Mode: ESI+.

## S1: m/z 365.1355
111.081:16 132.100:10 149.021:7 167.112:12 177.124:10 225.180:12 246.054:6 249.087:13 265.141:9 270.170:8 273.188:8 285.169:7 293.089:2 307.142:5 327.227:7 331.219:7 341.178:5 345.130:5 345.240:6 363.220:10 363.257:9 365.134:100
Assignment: Neutral losses: HF to 345.130, HPO3 to 285.169. By mass alone: 111.081 C7H11O+. No formula scored well. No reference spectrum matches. It comes off at 264 s.

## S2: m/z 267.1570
109.061:6[C5H10NaO+ (C8H14O3 lost)] 113.057:8[C4H10NaO2+ (C9H14O2 lost)] 137.135:5 147.115:8 153.089:9[C7H14NaO2+ (C6H10O2 lost)] 159.121:15 179.105:8[C9H16NaO2+ (C4H8O2 lost)] 181.123:4[C11H17O2+ (C2H7NaO2 lost)] 193.113:9 200.112:9 234.080:9 249.147:11[C13H22NaO3+ (H2O lost)] 267.156:100[C13H24NaO4+ (precursor)]
Assignment: Tentative composition C13H24NaO4+. A better scan would help confirm this. It comes off at 265 s.
Possible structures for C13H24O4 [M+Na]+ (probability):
- 6-(1-hydroxybutyl)-2,2,6-trimethyloxane-3-carboxylic acid, CCCC(O)C1(C)CCC(C(=O)O)C(C)(C)O1: 0.11
- other: 0.89

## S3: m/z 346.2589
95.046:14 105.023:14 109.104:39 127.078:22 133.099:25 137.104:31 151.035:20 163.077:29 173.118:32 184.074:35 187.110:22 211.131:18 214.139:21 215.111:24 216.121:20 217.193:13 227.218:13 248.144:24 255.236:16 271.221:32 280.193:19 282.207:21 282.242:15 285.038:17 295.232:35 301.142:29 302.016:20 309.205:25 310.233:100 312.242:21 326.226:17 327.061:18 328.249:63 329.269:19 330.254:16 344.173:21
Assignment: Neutral losses: H2O to 328.249, CH2O2 + H2O to 282.242. No formula scored well. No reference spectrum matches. It comes off at 266 s.

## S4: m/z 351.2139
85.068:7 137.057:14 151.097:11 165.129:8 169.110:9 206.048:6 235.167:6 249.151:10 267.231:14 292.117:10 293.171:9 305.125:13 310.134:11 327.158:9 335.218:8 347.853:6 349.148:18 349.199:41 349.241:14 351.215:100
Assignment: Tentative composition C20H31O5+. A better scan would help confirm this. It comes off at 266 s.

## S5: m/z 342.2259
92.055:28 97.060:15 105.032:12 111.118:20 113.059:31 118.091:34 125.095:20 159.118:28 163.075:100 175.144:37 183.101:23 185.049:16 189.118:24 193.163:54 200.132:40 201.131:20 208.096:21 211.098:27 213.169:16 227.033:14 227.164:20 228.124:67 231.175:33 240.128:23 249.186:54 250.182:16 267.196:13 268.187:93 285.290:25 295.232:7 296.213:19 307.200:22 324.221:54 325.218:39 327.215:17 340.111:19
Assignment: Neutral losses: C2H5NO2 to 267.196. By mass alone: 159.118 C12H15+, 111.118 C8H15+. No formula scored well. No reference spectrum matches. It comes off at 267 s.

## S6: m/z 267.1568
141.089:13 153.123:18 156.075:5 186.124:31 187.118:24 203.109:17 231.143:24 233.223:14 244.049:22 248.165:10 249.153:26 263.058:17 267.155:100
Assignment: Tentative composition C13H24NaO4+. A better scan would help confirm this. It comes off at 268 s.

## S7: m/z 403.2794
226.217:100[C14H28NO+ (C6H11NO5 lost)] 227.218:12 270.241:37[C16H32NO2+ (C4H7NO4 lost)] 271.244:13 387.234:2 401.228:2 403.285:3
Assignment: Tentatively CCCCCCCCCCCC(=O)NCCN(CCOCC(=O)O)CC(=O)O or a related isomer (C20H38N2O6, [M+H]+). A better scan would help confirm this. It comes off at 269 s.
Possible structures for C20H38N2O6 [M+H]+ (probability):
- CCCCCCCCCCCC(=O)NCCN(CCOCC(=O)O)CC(=O)O: 0.50
- other: 0.50

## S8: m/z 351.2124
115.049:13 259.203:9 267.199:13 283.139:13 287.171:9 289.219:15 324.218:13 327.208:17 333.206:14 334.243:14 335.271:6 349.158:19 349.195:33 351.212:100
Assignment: Composition C18H32NaO5+; not identified further. Another ion of the same compound would help confirm this. Much of the strong signal is not assigned to this ion. It comes off at 269 s.

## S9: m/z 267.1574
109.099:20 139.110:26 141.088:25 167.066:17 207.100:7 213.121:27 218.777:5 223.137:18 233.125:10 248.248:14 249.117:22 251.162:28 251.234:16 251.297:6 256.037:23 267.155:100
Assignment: Tentative composition C13H24NaO4+. A better scan would help confirm this. It comes off at 271 s.

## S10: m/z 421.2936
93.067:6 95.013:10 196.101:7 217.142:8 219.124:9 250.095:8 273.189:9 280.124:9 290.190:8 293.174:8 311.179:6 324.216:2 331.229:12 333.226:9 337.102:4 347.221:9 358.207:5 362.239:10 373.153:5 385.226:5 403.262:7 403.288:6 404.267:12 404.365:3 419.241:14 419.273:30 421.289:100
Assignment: Neutral losses: NH3 to 404.267. By mass alone: 95.013 C5H3O2+. No formula scored well. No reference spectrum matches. It comes off at 271 s.

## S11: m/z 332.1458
95.050:12[C6H7O+] 99.041:22 105.039:12 135.117:15[C10H15+ (C8H7NO5 lost)] 149.060:100[C9H9O2+ (C9H13NO3 lost)] 150.061:16 162.036:16 165.071:18[C13H9+ (C5H13NO5 lost)] 166.113:13 216.004:26 227.066:4 231.101:19[C14H15O3+ (C4H7NO2 lost)] 237.144:19 267.153:6 267.189:17 277.210:13 296.216:9 297.164:18 332.146:18[C18H22NO5+ (precursor)]
Assignment: Tentative composition C18H22NO5+. A better scan would help confirm this. It comes off at 271 s.

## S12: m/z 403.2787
163.070:6 171.136:7 179.139:7[C7H19N2O3+] 219.177:6 226.216:100[C14H28NO+ (C6H11NO5 lost)] 227.221:6 227.915:2 228.219:8 240.231:18[C15H30NO+ (C5H9NO5 lost)] 270.244:53[C16H32NO2+ (C4H7NO4 lost)] 271.244:23 284.224:53 301.167:10 313.228:7[C20H29N2O+ (H10O5 lost)] 326.210:5 341.099:3 371.240:6 383.233:8 401.104:5
Assignment: Tentative composition C20H39N2O6+. A better scan would help confirm this. It comes off at 272 s.
Possible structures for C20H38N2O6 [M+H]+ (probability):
- CCCCCCCCCCCC(=O)NCCN(CCOCC(=O)O)CC(=O)O: 0.34
- other: 0.66

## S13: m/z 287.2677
226.216:100[C14H28NO+ (C2H7NO lost)] 227.219:15 270.249:6 271.179:3 271.245:2 287.268:98
Assignment: Tentative composition C16H35N2O2+. A better scan would help confirm this. It comes off at 273 s.

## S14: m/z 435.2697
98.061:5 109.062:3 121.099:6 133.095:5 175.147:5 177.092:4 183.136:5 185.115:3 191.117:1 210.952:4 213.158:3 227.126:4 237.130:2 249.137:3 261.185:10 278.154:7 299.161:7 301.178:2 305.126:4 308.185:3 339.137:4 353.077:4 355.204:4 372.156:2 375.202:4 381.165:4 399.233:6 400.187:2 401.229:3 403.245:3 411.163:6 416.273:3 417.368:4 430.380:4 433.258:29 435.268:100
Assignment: Neutral losses: CH4O to 403.245. By mass alone: 98.061 C5H8NO+. No formula scored well. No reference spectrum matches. It comes off at 273 s.

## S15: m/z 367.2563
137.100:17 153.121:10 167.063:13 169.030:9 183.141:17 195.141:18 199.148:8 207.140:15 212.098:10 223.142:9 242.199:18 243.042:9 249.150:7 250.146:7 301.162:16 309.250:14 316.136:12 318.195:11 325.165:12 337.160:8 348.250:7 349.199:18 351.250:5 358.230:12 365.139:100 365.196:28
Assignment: Tentative composition C18H36N2NaO4+. Another ion of the same compound would help confirm this. Much of the strong signal is not assigned to this ion. It comes off at 275 s.

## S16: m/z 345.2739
163.072:3 226.216:100[C14H28NO+ (C4H9NO3 lost)] 227.221:17 240.233:25[C15H30NO+ (C3H7NO3 lost)] 241.237:5 299.256:2 309.211:5 343.208:5 343.299:4 345.273:89[C18H37N2O4+ (precursor)]
Assignment: Tentatively CCCCCCCCCCCC(=O)NCCN(CCO)CC(=O)O or a related isomer (C18H36N2O4, [M+H]+). A better scan would help confirm this. It comes off at 276 s.
Possible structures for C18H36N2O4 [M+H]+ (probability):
- CCCCCCCCCCCC(=O)NCCN(CCO)CC(=O)O: 0.62
- other: 0.38

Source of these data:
Organism or sample type: Homo sapiens
Instrument: maXis
Preparation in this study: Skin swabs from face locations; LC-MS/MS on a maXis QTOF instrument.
Treatment: Colgate facial cleanser
Time: day 1, 8 hours after first use
Material: facial skin swab
Title: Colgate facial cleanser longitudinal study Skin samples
Tags: Facial cleanser, skin, temporal
